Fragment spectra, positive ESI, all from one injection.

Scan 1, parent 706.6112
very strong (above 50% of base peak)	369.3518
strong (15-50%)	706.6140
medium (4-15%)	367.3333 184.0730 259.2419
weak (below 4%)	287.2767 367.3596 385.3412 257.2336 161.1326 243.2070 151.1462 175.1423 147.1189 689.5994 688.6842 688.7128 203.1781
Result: C47H80NO3+; most likely C47H76O3 as [M+NH4]+. No structure assigned. This scan alone may not settle the call. Confidence 0.72. Eluted at 9.8 min.
Peaks:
706.6140: precursor
369.3518: C27H45+
259.2419: C19H31+

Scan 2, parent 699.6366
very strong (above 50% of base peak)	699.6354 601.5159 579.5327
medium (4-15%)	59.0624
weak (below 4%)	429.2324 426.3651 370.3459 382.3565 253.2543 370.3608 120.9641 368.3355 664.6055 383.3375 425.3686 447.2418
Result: Reads as inorganic or metal-containing ion. Confidence 0.80. Eluted at 9.4 min.

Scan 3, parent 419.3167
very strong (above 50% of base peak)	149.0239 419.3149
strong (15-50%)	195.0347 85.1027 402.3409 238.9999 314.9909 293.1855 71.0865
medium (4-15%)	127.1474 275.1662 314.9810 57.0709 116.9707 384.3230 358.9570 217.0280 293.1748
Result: C26H43O4+; most likely C26H42O4 as [M+H]+. No structure assigned. Confidence 0.81. Eluted at 11.1 min.
Structure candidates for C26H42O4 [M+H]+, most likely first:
Diisononyl phthalate, CC(C)CCCCCCOC(=O)c1ccccc1C(=O)OCCCCCCC(C)C, p=0.23
CC(C)CCCCCCOC(=O)c1ccccc1C(=O)OCCC(C)CC(C)(C)C, p=0.06
bis(4,6-dimethylheptyl) benzene-1,2-dicarboxylate, CC(C)CC(C)CCCOC(=O)c1ccccc1C(=O)OCCCC(C)CC(C)C, p=0.05
bis(4,5-dimethylheptyl) benzene-1,2-dicarboxylate, CCC(C)C(C)CCCOC(=O)c1ccccc1C(=O)OCCCC(C)C(C)CC, p=0.04
Octyl decyl phthalate, CCCCCCCCCCOC(=O)c1ccccc1C(=O)OCCCCCCCC, p=0.04
none of these, p=0.58
Peaks:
419.3149: precursor
293.1748: C17H25O4+
275.1662: C17H23O3+
149.0239: C8H5O3+
127.1474: C9H19+
85.1027: C6H13+
71.0865: C5H11+
57.0709: C4H9+

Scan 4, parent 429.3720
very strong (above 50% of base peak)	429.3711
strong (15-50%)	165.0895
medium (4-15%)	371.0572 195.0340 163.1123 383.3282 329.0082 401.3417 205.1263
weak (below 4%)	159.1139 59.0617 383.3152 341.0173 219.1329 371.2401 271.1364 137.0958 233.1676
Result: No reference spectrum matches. No formula scored well. Mass differences fit C2H4 to 401.3417, C2H6O to 383.3282. By mass alone: 59.0617 C2H7N2+. Eluted at 9.7 min.

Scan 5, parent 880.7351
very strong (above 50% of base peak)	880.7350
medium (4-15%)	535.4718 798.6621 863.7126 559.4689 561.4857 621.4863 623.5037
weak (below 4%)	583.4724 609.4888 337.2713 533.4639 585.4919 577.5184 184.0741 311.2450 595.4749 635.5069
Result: Tentative composition C56H98NO6+. Confidence 0.60. Eluted at 9.9 min.
Peaks:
880.7350: precursor
863.7126: C56H95O6+ (NH3 lost)
798.6621: C50H88NO6+ (C6H10 lost)
635.5069: C42H67O4+
623.5037: C41H67O4+
621.4863: C41H65O4+
609.4888: C40H65O4+
595.4749: C39H63O4+
585.4919: C38H65O4+
583.4724: C38H63O4+
577.5184: C37H69O4+
561.4857: C36H65O4+
559.4689: C36H63O4+
535.4718: C34H63O4+

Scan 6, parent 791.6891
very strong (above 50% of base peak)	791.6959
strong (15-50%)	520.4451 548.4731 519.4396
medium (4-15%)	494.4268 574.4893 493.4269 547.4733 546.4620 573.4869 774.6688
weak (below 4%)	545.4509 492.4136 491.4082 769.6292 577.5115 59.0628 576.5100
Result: Tentative composition C48H91N2O6+. This ion alone may not settle the call. Confidence 0.84. Eluted at 9.6 min.
Peaks:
791.6959: precursor
774.6688: C48H88NO6+ (NH3 lost)
574.4893: C36H64NO4+
548.4731: C34H62NO4+
545.4509: C30H61N2O6+

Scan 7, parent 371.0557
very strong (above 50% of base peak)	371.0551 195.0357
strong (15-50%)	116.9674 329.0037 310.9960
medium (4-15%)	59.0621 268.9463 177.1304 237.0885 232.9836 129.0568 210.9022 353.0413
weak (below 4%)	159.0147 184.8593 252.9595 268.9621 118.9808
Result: Reads as metal adduct ion. This scan alone may not settle the call. Confidence 0.75. Eluted at 9.7 min.

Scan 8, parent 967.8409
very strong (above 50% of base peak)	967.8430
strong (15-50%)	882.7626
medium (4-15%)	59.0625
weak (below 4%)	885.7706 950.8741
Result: Tentative composition C61H111N2O6+. This ion alone may not settle the call. Confidence 0.85. Eluted at 10.6 min.
Peaks:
967.8430: precursor
882.7626: C56H100NO6+ (C5H11N lost)

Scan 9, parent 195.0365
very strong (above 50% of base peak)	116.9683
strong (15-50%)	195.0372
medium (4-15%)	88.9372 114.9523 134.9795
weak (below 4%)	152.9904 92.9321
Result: Reads as inorganic or metal-containing ion. Confidence 0.80. Eluted at 9.7 min.

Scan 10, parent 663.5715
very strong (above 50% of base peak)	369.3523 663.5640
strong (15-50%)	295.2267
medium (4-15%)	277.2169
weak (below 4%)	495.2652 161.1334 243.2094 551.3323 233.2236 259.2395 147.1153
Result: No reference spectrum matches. Tentative formulas, best first: C40H75N2O5+ (score 0.08, explains 80%). Eluted at 9.5 min.

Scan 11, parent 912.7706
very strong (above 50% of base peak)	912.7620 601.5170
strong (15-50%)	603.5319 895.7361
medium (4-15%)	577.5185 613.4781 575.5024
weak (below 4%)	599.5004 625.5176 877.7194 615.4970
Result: Tentative composition C57H102NO7+. Eluted at 9.9 min.
Peaks:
912.7620: precursor
895.7361: C57H99O7+ (NH3 lost)
603.5319: C39H71O4+
601.5170: C39H69O4+
599.5004: C39H67O4+
577.5185: C37H69O4+
575.5024: C37H67O4+

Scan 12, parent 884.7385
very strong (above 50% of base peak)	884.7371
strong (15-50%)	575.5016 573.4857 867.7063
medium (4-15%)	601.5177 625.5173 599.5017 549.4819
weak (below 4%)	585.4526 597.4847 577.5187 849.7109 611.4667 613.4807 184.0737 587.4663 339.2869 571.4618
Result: Tentative composition C55H98NO7+. Eluted at 9.7 min.
Peaks:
884.7371: precursor
867.7063: C55H95O7+ (NH3 lost)
625.5173: C41H69O4+
613.4807: C39H65O5+
611.4667: C39H63O5+
601.5177: C39H69O4+
599.5017: C39H67O4+
597.4847: C39H65O4+
585.4526: C37H61O5+
577.5187: C37H69O4+
575.5016: C37H67O4+
573.4857: C37H65O4+

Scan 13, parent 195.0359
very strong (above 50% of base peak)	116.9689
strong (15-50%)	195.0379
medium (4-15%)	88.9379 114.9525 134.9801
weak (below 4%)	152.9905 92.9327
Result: Reads as inorganic or metal-containing ion. Confidence 0.80. Eluted at 11.1 min.

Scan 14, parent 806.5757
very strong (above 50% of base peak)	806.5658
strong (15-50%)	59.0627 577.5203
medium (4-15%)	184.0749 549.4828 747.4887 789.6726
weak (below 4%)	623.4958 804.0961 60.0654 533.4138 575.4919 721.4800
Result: Tentative composition C46H81NO8P+. This scan alone may not settle the call. Confidence 0.79. Eluted at 9.6 min.
Peaks:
806.5658: precursor
721.4800: C41H70O8P+ (C5H11N lost)
577.5203: C37H69O4+
533.4138: C33H58O3P+

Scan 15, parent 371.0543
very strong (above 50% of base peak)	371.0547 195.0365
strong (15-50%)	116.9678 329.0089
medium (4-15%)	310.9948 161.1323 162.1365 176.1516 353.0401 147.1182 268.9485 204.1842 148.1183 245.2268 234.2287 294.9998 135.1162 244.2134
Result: Reads as metal adduct ion. This scan alone may not settle the call. Confidence 0.76. Eluted at 11.1 min.

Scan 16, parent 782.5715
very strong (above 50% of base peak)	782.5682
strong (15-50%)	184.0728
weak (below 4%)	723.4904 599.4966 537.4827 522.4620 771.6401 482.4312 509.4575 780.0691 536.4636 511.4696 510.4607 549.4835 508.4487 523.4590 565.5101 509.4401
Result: Tentative composition C44H81NO8P+. Class: Glycerophospholipids. Confidence 0.58. Eluted at 9.9 min.
Peaks:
782.5682: precursor
522.4620: C29H65NO4P+
509.4575: C32H61O4+
184.0728: C5H15NO4P+

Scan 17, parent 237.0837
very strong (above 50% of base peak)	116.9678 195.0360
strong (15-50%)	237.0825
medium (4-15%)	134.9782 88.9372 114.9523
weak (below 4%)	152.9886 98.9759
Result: Probably not a sample metabolite as such: calcium adduct ion, CaC8H21O3S+. Confidence 0.93. Eluted at 9.7 min.

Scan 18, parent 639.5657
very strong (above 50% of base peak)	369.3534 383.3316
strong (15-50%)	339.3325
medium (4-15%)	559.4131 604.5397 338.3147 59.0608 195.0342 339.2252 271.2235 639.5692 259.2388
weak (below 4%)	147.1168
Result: Tentative composition C43H75O3+. This ion alone may not settle the call. Confidence 0.72. Eluted at 9.6 min.
Peaks:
639.5692: precursor
383.3316: C27H43O+
369.3534: C27H45+

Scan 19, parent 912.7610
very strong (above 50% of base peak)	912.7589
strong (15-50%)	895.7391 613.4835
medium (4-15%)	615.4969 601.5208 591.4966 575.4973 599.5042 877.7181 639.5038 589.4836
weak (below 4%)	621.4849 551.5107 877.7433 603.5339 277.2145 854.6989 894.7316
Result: Tentative composition C57H102NO7+. Eluted at 9.3 min.
Peaks:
912.7589: precursor
895.7391: C57H99O7+ (NH3 lost)
639.5038: C41H67O5+
615.4969: C39H67O5+
613.4835: C39H65O5+
603.5339: C39H71O4+
601.5208: C39H69O4+
599.5042: C39H67O4+
591.4966: C37H67O5+
589.4836: C37H65O5+
277.2145: C18H29O2+

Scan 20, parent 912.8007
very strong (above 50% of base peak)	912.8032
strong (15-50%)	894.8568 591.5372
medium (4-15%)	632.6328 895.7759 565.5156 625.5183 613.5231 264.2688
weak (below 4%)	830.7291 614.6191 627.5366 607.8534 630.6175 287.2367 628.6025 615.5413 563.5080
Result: Ion formula C58H106NO6+; adduct and structure open. Class: Glycerolipids. Confidence 0.99. Eluted at 10.6 min.
Peaks:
912.8032: precursor
895.7759: C58H103O6+ (NH3 lost)
830.7291: C52H96NO6+ (C6H10 lost)
632.6328: C42H82NO2+
630.6175: C42H80NO2+
628.6025: C42H78NO2+
627.5366: C41H71O4+
625.5183: C41H69O4+
615.5413: C40H71O4+
613.5231: C40H69O4+
591.5372: C38H71O4+
565.5156: C36H69O4+
287.2367: C20H31O+
264.2688: C18H34N+

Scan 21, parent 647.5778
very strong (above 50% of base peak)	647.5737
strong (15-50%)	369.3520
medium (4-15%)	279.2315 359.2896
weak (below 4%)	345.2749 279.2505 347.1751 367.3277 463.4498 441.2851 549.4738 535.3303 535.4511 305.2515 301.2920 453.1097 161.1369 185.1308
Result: C45H75O2+; most likely C45H74O2 as [M+H]+. No structure assigned. Confidence 0.76. Eluted at 9.3 min.
Peaks:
647.5737: precursor
535.4511: C37H59O2+
463.4498: C31H59O2+
369.3520: C27H45+
301.2920: C22H37+
279.2315: C18H31O2+

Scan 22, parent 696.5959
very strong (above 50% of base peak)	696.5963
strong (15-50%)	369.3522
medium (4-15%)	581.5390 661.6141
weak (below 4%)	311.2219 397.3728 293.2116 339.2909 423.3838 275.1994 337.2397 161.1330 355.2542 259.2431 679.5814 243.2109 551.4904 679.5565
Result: Tentative composition C45H78NO4+. Confidence 0.83. Eluted at 9.3 min.
Peaks:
696.5963: precursor
423.3838: C27H51O3+
369.3522: C27H45+
339.2909: C21H39O3+
311.2219: C18H31O4+
293.2116: C18H29O3+

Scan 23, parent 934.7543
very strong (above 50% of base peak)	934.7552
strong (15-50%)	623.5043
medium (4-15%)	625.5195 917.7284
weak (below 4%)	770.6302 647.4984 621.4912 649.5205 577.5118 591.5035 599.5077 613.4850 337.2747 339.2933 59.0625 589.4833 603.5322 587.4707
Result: C59H100NO7+; most likely C59H96O7 as [M+NH4]+. No structure assigned. Class: Glycerolipids. Confidence 0.87. Eluted at 9.6 min.
Peaks:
934.7552: precursor
917.7284: C59H97O7+ (NH3 lost)
770.6302: C48H84NO6+
649.5205: C43H69O4+
625.5195: C41H69O4+
623.5043: C41H67O4+
621.4912: C41H65O4+
613.4850: C39H65O5+
603.5322: C39H71O4+
599.5077: C39H67O4+
591.5035: C37H67O5+
589.4833: C37H65O5+
587.4707: C37H63O5+
337.2747: C21H37O3+

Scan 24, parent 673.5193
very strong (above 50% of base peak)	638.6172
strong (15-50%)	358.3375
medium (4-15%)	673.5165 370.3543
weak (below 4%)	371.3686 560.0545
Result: Reads as inorganic or metal-containing ion. Confidence 0.80. Eluted at 9.3 min.

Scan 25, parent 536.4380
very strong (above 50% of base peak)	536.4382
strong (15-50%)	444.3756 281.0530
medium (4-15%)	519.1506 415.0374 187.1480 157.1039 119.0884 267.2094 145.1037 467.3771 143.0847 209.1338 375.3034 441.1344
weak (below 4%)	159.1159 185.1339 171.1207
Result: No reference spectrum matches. No formula scored well. Eluted at 9.4 min.

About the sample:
Organism: Homo sapiens
Method: positive mode QTOF
Clinical group: healthy control
Material: fasted plasma
Study: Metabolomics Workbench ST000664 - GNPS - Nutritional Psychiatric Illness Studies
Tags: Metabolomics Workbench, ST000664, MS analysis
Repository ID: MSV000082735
